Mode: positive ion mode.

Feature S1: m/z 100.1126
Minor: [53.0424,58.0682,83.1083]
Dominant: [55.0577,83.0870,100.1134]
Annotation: Ion formula C6H14N+; adduct and structure open. Retention 6.9 min.

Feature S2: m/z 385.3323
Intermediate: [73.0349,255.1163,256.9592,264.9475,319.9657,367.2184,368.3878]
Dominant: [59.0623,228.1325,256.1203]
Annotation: Not annotated. Retention 5.5 min.

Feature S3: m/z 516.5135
Minor: [121.0650 [C8H9O+],133.0847,165.0916,233.1880]
Intermediate: [277.2166,321.2414,359.2069,471.3319]
Dominant: [264.2696 [C18H34N+],516.5147 [precursor]]
Annotation: Tentatively the lipid Cer 35:1;O2 (C35H69NO3, [M+H-2H2O]+). This ion alone may not settle the call. Retention 7.2 min.

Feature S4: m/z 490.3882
Minor: [55.0576,83.0855 [C6H11+],391.3017 [C28H39O+ loss of C2H13NO3]]
Intermediate: [100.1116 [C6H14N+],391.2863 [C24H39O4+ loss of C6H13N]]
Dominant: [490.3886 [precursor]]
Annotation: C30H52NO4+; most likely C30H51NO4 as [M+H]+. No structure assigned. Retention 6.4 min.

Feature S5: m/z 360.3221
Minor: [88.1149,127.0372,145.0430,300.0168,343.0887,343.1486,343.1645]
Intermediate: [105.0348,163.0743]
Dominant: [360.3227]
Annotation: Ion formula probably C22H43NNaO+. This ion alone may not settle the call. Retention 4.4 min.

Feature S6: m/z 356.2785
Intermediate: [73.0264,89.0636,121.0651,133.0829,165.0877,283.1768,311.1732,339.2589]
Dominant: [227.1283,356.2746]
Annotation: Formula candidates: C20H38NO4+, score 0.36. Retention 6.7 min.

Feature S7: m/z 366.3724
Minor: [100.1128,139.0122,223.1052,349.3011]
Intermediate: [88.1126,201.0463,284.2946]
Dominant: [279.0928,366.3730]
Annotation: Ion formula C24H48NO+; adduct and structure open. Retention 5.1 min.

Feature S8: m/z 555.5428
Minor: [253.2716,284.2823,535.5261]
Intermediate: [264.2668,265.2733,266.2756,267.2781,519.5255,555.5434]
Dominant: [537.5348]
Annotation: Losses from the precursor: H2O to 537.5348, 2 H2O to 519.5255. Retention 7.1 min.

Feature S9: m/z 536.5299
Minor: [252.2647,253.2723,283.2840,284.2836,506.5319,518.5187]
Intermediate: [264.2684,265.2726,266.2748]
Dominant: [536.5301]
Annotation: Ion formula C35H68NO2+; adduct and structure open. What was isolated is the M+2 isotope of that ion. Retention 7.1 min.

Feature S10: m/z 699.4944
Minor: [123.1130,651.4093,697.2412]
Intermediate: [579.5341 [C35H72NaO4+],601.5177 [C37H70NaO4+ loss of H3PO4]]
Dominant: [699.4926 [precursor]]
Annotation: Ion formula probably C37H73NaO8P+. This scan alone may not settle the call. Retention 6.7 min.

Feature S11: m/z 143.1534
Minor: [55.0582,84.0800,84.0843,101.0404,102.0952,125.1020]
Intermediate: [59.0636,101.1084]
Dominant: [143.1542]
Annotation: C8H19N2+; most likely C8H18N2 as [M+H]+. No structure assigned. Retention 6.7 min.

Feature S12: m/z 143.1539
Minor: [59.0630,82.9981,84.0820 [C5H10N+ loss of C3H9N],98.9740,102.0915,113.9524,125.1084]
Intermediate: [101.1081 [C5H13N2+ loss of C3H6]]
Dominant: [143.1541 [precursor]]
Annotation: C8H19N2+; most likely C8H18N2 as [M+H]+. No structure assigned. Class: Organonitrogen compounds. Retention 4.5 min.
Structure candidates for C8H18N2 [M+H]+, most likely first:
0.06 N,N'-di(propan-2-yl)ethene-1,2-diamine, CC(C)NC=CNC(C)C
0.06 N,N'-di(propan-2-yl)ethanimidamide, CC(=NC(C)C)NC(C)C
0.88 none of these

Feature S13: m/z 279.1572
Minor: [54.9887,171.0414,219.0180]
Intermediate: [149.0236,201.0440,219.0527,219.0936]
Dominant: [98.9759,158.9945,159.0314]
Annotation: Likely calcium adduct ion: CaC10H27N2O4+. Retention 6.4 min.

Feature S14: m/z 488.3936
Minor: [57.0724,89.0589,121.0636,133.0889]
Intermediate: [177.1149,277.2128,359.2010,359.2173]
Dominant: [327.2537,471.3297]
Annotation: Ion formula C27H54NO6+; adduct and structure open. Retention 4.9 min.

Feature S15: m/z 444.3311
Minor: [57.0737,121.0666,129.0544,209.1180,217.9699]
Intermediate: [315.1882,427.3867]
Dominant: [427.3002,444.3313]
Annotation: Ion formula C24H46NO6+; adduct and structure open. This scan alone may not settle the call. Retention 6.6 min.

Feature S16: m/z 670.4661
Minor: [105.0706 [C8H9+],215.1110,413.3249 [C24H45O5+],547.3552,653.3215,653.3440,653.3972]
Intermediate: [533.3879]
Dominant: [653.4423 [C40H61O7+ loss of NH3],670.4658 [precursor]]
Annotation: [M+NH4]+ of C40H60O7; a weak lead is CCCCCCCCCCCCCCCCCC(=O)OCC(O)C1OC(c2ccc(C)cc2)OC2COC(c3ccc(C)cc3)OC21 or something close to it. Retention 5.6 min.
Structure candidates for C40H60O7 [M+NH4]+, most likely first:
0.59 CCCCCCCCCCCCCCCCCC(=O)OCC(O)C1OC(c2ccc(C)cc2)OC2COC(c3ccc(C)cc3)OC21
0.41 none of these

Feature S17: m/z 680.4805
Minor: [327.0775,383.1408,439.2039 [C26H32O4P+]]
Intermediate: [495.2660 [C30H40O4P+],551.3273 [C34H48O4P+],607.3900 [C38H56O4P+ loss of C4H11N],680.4786 [precursor]]
Dominant: [663.4538 [C42H64O4P+ loss of NH3]]
Annotation: Likely Tris(2,4-di-tert-butylphenyl)phosphate, CC(C)(C)c1ccc(OP(=O)(Oc2ccc(C(C)(C)C)cc2C(C)(C)C)Oc2ccc(C(C)(C)C)cc2C(C)(C)C)c(C(C)(C)C)c1 or a close isomer (C42H63O4P, [M+NH4]+). Class: Organic phosphoric acids and derivatives. Retention 7.6 min.
Structure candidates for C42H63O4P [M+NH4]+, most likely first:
0.44 Tris(2,4-di-tert-butylphenyl)phosphate, CC(C)(C)c1ccc(OP(=O)(Oc2ccc(C(C)(C)C)cc2C(C)(C)C)Oc2ccc(C(C)(C)C)cc2C(C)(C)C)c(C(C)(C)C)c1
0.04 tris(3,5-ditert-butylphenyl) phosphate, CC(C)(C)c1cc(OP(=O)(Oc2cc(C(C)(C)C)cc(C(C)(C)C)c2)Oc2cc(C(C)(C)C)cc(C(C)(C)C)c2)cc(C(C)(C)C)c1
0.52 none of these

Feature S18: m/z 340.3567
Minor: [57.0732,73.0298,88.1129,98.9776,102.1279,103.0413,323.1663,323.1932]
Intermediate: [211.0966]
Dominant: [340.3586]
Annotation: Ion formula probably C22H46NO+. This spectrum alone may not be enough to confirm it. Retention 5.4 min.

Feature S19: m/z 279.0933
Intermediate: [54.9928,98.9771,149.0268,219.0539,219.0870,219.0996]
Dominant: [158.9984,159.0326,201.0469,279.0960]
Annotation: Reads as metal adduct ion. Retention 6.8 min.

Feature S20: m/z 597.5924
Minor: [282.2792 [C18H36NO+],520.4819,532.8127,548.4688,580.5037,597.5836]
Intermediate: [264.2683 [C18H34N+],516.5104 [C35H66NO+ loss of C2H11NO2],552.5366 [C35H70NO3+ loss of C2H7N]]
Dominant: [534.5239 [C35H68NO2+ loss of C2H9NO]]
Annotation: Probably Cer 37:1;O2, C37H73NO3, as [M+NH4]+. Retention 7.1 min.

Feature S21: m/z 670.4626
Minor: [239.2328,279.1007 [C18H15O3+],385.3083 [C26H41O2+],610.8147,652.3075]
Intermediate: [119.0841,385.2918,501.3571 [C31H49O5+],519.3738]
Dominant: [653.4434 [C40H61O7+ loss of NH3]]
Annotation: Ion formula probably C40H64NO7+. Retention 5.1 min.

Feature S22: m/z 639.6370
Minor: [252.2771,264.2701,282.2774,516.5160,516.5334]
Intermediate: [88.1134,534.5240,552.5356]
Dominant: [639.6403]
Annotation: Formula candidates: C40H83N2O3+, score 0.44. Low-mass fragments fit 88.1134 C5H14N+. Retention 7.0 min.

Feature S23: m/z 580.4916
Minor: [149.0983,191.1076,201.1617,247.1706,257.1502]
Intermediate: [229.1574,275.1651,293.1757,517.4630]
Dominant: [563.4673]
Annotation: Formula candidates: C33H67NNaO5+, score 0.13. Losses from the precursor: NH3 to 563.4673. Retention 6.8 min.

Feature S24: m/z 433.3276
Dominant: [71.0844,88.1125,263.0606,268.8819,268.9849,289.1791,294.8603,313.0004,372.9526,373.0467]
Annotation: Low-mass fragments fit 88.1125 C5H14N+, 71.0844 C5H11+. Retention 5.0 min.

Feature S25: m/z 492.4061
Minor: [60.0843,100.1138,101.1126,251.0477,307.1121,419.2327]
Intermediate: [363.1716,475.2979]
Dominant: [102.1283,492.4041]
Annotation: Formula candidates: C30H54NO4+, score 0.12. Low-mass fragments fit 102.1283 C6H16N+. Retention 7.6 min.

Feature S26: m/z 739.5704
Minor: [146.9816,534.5256]
Intermediate: [556.5015,680.4985 [C37H72NNaO6P+ loss of C3H9N]]
Dominant: [739.5712 [precursor]]
Annotation: C40H81N2NaO6P+; most likely C40H81N2O6P as [M+Na]+. No structure assigned. Class: Sphingolipids. Retention 6.4 min.

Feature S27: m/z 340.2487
Minor: [57.0719,73.0294 [C3H5O2+],102.1343,171.0755,255.1725 [C18H23O+ loss of CH11NO3],279.9533,323.2231 [C19H31O4+ loss of NH3]]
Intermediate: [211.0950 [C11H15O4+],279.9281]
Dominant: [340.2476 [precursor]]
Annotation: Ion formula probably C19H34NO4+. This scan alone may not settle the call. Retention 6.5 min.

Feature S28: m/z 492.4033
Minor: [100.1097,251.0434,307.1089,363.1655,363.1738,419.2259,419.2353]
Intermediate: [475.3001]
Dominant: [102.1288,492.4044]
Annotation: Formula candidates: C30H54NO4+, score 0.17. Low-mass fragments fit 102.1288 C6H16N+. Retention 6.6 min.

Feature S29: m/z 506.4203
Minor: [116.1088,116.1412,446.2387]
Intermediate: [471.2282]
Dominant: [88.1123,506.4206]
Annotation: Formula candidates: C31H56NO4+, score 0.11. Low-mass fragments fit 88.1123 C5H14N+. Retention 4.8 min.

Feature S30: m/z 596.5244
Minor: [155.0727,165.1259,249.1829,529.4598 [C35H61O3+ loss of CH9NO2]]
Intermediate: [277.1815 [C17H25O3+],463.4086]
Dominant: [519.4772 [C34H63O3+ loss of C2H7NO2],547.4745 [C35H63O4+ loss of CH7NO],579.4982 [C36H67O5+ loss of NH3],596.5301 [precursor]]
Annotation: Ion formula probably C36H70NO5+. Retention 7.2 min.

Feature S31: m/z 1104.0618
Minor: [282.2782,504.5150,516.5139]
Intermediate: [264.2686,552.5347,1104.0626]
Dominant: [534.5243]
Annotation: Ion formula probably C70H139N2O6+. Some main peaks are unassigned, so the spectrum may be mixed. Retention 7.1 min.

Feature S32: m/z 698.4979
Minor: [413.3268,543.3551,547.4011 [C33H55O6+]]
Intermediate: [119.0876]
Dominant: [681.4735 [C42H65O7+ loss of NH3],698.5014 [precursor]]
Annotation: Ion formula probably C42H68NO7+. Retention 6.1 min.
Structure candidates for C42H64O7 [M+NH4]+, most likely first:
0.14 CCCCCCCCCCCCCCCCCC(=O)OCC(O)C1OC(c2ccc(C)c(C)c2)OC2COC(c3ccc(C)c(C)c3)OC21
0.86 none of these

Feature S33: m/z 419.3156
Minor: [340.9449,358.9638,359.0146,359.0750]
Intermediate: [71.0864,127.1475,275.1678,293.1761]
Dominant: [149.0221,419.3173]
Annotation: Ion formula probably C26H43O4+. This ion alone may not settle the call. Retention 4.9 min.

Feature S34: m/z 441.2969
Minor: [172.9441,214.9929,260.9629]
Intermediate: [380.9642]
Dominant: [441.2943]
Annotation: Ion formula probably C26H42NaO4+. This ion alone may not settle the call. Retention 4.7 min.

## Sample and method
Run type: standard
Material: lipid standards
Method: QTOF positive mode
Dataset: Metabolomics Workbench ST000777 - GNPS - Metabolic Adaptations to Chronic and Acute Exercise in Overweight Adults (ATX-Study) preliminary data
Tags: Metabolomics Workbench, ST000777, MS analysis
